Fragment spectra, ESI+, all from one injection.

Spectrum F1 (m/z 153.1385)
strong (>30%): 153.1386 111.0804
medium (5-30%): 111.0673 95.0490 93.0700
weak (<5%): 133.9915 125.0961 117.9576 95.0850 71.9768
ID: Tentative composition C9H17N2+. This spectrum alone may not be enough to confirm it. Eluted at 9.0 min.

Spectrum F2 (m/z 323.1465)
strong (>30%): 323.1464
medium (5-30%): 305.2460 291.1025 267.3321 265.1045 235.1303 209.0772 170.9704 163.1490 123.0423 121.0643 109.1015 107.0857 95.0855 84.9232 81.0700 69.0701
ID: Tentative composition C15H24NaO6+. Eluted at 4.9 min.
Peaks: m/z 323.1464 C15H24NaO6+ (precursor); m/z 265.1045 C12H18NaO5+; m/z 235.1303 C12H20NaO3+; m/z 163.1490 C12H19+; m/z 123.0423 C5H8NaO2+; m/z 121.0643 C8H9O+; m/z 109.1015 C8H13+; m/z 107.0857 C8H11+; m/z 95.0855 C7H11+; m/z 81.0700 C6H9+; m/z 69.0701 C5H9+

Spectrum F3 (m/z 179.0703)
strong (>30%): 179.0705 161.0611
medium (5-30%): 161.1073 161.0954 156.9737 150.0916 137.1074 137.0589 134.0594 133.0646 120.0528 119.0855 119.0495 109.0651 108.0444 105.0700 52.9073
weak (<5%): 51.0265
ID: Ion C10H11O3+, likely [M+H]+ of C10H10O3; structure open. Eluted at 1.4 min.

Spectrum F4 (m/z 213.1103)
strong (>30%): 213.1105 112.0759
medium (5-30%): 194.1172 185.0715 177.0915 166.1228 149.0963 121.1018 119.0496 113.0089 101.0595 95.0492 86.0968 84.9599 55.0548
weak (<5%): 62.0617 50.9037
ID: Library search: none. Formula: undetermined. By mass alone: 101.0595 C5H9O2+, 95.0492 C6H7O+, 55.0548 C4H7+. Eluted at 2.3 min.

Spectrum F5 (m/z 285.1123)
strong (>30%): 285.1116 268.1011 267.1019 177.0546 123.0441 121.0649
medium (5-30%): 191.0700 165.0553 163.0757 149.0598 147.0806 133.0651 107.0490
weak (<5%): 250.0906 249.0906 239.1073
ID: Ion C17H17O4+, likely [M+H]+ of C17H16O4; structure open. Eluted at 3.5 min.
Peaks: m/z 285.1116 C17H17O4+ (precursor); m/z 267.1019 C17H15O3+; m/z 249.0906 C17H13O2+; m/z 239.1073 C16H15O2+; m/z 191.0700 C11H11O3+; m/z 177.0546 C10H9O3+; m/z 165.0553 C9H9O3+; m/z 163.0757 C10H11O2+; m/z 149.0598 C9H9O2+; m/z 147.0806 C10H11O+; m/z 133.0651 C9H9O+; m/z 123.0441 C7H7O2+; m/z 121.0649 C8H9O+; m/z 107.0490 C7H7O+

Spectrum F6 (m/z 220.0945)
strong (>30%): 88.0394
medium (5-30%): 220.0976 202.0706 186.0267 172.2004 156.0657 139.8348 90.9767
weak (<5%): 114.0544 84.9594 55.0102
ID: Tentative composition C10H15NNaO3+. Eluted at 2.3 min.
Peaks: m/z 156.0657 C7H10NO3+; m/z 114.0544 C5H8NO2+; m/z 88.0394 C3H6NO2+

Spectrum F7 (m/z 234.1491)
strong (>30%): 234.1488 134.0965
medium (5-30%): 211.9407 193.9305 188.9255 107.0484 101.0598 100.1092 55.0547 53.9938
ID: Tentative composition C14H20NO2+. This spectrum alone may not be enough to confirm it. Eluted at 2.1 min.
Peaks: m/z 234.1488 C14H20NO2+ (precursor); m/z 134.0965 C9H12N+; m/z 107.0484 C7H7O+; m/z 101.0598 C5H9O2+; m/z 55.0547 C4H7+

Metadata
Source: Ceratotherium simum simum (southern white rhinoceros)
Instrument: Q Exactive
Study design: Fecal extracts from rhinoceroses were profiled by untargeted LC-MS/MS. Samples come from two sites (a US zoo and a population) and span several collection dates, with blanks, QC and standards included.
Extract: methanol-water (1:1)
Setting: zoo
Sex: female
Material: feces
Method: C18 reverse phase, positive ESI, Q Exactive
Latitude and longitude as deposited: 32.88 N, 117.23 W
Health: healthy
Project: SD Zoo - Rhino fecal samples 2019
